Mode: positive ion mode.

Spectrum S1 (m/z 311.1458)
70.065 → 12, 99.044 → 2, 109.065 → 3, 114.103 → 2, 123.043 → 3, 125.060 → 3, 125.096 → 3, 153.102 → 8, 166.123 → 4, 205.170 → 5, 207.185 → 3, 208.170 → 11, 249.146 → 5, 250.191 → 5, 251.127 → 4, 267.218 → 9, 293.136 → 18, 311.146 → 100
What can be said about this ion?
Neutral losses: H2O to 293.136. Fragments with one fitting formula: 125.096 C8H13O+, 114.103 C5H12N3+, 109.065 C7H9O+, 99.044 C5H7O2+, 70.065 C4H8N+. Often a marker: 70.065 (proline immonium); isomers are possible. Retention 171 s.

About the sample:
MS platform: Q Exactive
Method: C18 RP-UHPLC Q Exactive positive
Run type: blank
Title: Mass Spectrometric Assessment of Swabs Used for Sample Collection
Keywords: Swab, metabolomics, GNPS, feces
MassIVE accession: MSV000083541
